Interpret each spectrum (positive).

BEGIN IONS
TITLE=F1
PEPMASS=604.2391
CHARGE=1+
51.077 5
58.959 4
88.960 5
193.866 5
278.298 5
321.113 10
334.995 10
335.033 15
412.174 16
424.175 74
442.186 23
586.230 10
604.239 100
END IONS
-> Neutral losses: H2O to 586.230, C6H10O5 to 442.186, C6H12O6 to 424.175. Best ion formula, uncertain: C30H38NO12+. Retention 1.9 min.

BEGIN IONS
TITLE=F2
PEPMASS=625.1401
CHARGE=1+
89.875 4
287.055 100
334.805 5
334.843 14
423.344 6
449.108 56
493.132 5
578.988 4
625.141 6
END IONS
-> Neutral losses: C6H8O6 to 449.108. Likely formula C27H28O17 ([M+H]+, ion C27H29O17+). Retention 4.2 min.
Candidates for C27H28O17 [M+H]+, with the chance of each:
O=C(O)C1OC(OC2C(Oc3cc(O)c4c(=O)cc(-c5ccc(O)c(O)c5)oc4c3)OC(CO)C(O)C2O)C(O)C(O)C1O, p=0.08
O=C(O)C1OC(OCC2OC(Oc3cc(O)c4c(=O)cc(-c5ccc(O)c(O)c5)oc4c3)C(O)C(O)C2O)C(O)C(O)C1O, p=0.06
Kaempferol 3-glucuronide-7-glucoside, O=C(O)C1OC(Oc2c(-c3ccc(O)cc3)oc3cc(OC4OC(CO)C(O)C(O)C4O)cc(O)c3c2=O)C(O)C(O)C1O, p=0.03
something else, p=0.83

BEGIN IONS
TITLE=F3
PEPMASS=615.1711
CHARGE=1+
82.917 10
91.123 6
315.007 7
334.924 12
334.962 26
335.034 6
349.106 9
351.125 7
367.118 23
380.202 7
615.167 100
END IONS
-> Best ion formula, uncertain: C28H32NaO14+. This scan alone may not settle the call. Retention 5.5 min.

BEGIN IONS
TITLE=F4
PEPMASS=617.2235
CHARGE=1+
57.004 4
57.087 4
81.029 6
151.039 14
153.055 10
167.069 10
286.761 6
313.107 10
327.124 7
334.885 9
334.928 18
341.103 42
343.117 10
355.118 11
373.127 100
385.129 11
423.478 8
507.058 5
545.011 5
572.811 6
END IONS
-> Main product ions: 373.127 C20H21O7+, 341.103 C19H17O6+. Best ion formula, uncertain: C31H37O13+. Retention 4.8 min.

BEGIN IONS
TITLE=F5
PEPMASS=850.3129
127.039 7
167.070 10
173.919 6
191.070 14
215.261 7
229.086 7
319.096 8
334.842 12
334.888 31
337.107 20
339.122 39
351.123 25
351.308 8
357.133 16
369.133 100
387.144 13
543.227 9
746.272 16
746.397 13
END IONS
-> Fragment formulas: 369.133 C21H21O6+, 351.123 C21H19O5+, 339.122 C20H19O5+, 337.107 C20H17O5+. Best ion formula, uncertain: C40H52NO19+. Retention 5.2 min.

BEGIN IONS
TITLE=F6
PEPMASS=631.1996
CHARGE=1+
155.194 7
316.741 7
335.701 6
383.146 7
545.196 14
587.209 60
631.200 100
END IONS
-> Neutral losses: CO2 to 587.209. Likely formula C29H36O14 ([M+Na]+, ion C29H36NaO14+). This scan alone may not settle the call. Retention 5.0 min.

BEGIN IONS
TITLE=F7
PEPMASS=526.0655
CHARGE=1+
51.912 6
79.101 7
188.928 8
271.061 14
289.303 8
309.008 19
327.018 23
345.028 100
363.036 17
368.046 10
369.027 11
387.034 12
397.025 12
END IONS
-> Neutral losses: C5H7NO3 to 397.025. Ranked ion formulas (unconfirmed): C21H20NO13S+ (79% of fragment height). Retention 4.9 min.

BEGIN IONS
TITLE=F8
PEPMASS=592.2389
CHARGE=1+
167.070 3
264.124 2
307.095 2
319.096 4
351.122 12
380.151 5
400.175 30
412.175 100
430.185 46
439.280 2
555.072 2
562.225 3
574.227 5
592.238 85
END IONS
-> Neutral losses: C6H10O5 to 430.185, C6H12O6 to 412.175. Likely formula C29H37NO12 ([M+H]+, ion C29H38NO12+). Retention 1.9 min.

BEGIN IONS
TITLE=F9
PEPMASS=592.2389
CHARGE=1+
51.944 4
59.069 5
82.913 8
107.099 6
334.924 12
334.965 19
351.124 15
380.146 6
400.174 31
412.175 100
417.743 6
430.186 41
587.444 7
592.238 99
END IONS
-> Neutral losses: C6H10O5 to 430.186, C6H12O6 to 412.175. Peaks explained: 430.186 C23H28NO7+, 412.175 C23H26NO6+, 351.124 C21H19O5+. Likely formula C29H37NO12 ([M+H]+, ion C29H38NO12+). Retention 3.5 min.

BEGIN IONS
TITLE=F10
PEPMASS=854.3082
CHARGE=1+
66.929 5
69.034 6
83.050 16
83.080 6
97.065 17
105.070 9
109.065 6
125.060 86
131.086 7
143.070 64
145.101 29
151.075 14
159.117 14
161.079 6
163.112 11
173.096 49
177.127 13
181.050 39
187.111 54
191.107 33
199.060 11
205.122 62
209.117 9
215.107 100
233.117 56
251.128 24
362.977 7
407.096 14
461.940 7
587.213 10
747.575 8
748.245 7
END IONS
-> Ion formula C39H52NO20+; adduct and structure open. This scan alone may not settle the call. Retention 5.5 min.

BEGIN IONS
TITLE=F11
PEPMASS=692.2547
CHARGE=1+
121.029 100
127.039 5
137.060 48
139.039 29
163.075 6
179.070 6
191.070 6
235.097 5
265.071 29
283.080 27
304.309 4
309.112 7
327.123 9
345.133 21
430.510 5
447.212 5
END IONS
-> Fragments: 139.039 C7H7O3+, 137.060 C8H9O2+, 121.029 C7H5O2+. Best ion formula, uncertain: C33H42NO15+. Retention 4.4 min.

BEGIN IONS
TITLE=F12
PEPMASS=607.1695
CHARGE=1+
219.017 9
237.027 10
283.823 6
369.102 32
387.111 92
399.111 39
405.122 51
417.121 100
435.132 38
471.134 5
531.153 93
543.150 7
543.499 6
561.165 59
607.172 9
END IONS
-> Neutral losses: CH2O2 to 561.165. Best ion formula, uncertain: C28H31O15+. This scan alone may not settle the call. Retention 4.4 min.

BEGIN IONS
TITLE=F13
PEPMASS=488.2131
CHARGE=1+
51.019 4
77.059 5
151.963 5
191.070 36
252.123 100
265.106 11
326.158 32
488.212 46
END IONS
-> Likely formula C22H33NO11 ([M+H]+, ion C22H34NO11+). This scan alone may not settle the call. Retention 1.9 min.

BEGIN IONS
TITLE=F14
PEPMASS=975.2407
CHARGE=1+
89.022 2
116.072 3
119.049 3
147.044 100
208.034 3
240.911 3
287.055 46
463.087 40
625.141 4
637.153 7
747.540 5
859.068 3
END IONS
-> Best ion formula, uncertain: C44H47O25+. Retention 4.9 min.
Candidates, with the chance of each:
O=C(O)CC(=O)OCC1OC(Oc2cc(=O)cc3oc(-c4ccc(O)c(O)c4)c(OC4OC(COC(=O)C=Cc5ccc(O)cc5)C(O)C(O)C4OC4OCC(O)C(O)C4O)cc2-3)C(O)C(O)C1O as [M+H]+, p=0.22
O=C(O)CC(=O)OCC1OC(Oc2cc(O)cc3[o+]c(-c4ccc(O)c(O)c4)c(OC4OC(COC(=O)C=Cc5ccc(O)cc5)C(O)C(O)C4OC4OCC(O)C(O)C4O)cc23)C(O)C(O)C1O as [M]+, p=0.07
something else, p=0.71

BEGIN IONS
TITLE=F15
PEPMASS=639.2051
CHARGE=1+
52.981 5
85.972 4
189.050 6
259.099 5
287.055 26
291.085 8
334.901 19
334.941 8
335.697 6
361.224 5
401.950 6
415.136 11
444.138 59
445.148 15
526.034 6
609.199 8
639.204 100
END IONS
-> Best ion formula, uncertain: C31H36NaO13+. Retention 4.8 min.

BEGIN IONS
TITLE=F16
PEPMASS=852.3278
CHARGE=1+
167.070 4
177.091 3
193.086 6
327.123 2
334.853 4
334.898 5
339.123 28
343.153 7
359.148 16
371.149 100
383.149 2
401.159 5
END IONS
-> Likely formula C40H50O19 ([M+NH4]+, ion C40H54NO19+). Retention 5.2 min.

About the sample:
Source: Salvia nemorosa
MS platform: Orbitrap Fusion
Study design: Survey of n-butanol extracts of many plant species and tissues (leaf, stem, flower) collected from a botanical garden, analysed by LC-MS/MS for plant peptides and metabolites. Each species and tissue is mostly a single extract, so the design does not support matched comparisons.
Setting: botanical garden, adult live plants
Material: stem
Data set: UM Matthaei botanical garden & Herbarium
Keywords: Plant peptides
Repository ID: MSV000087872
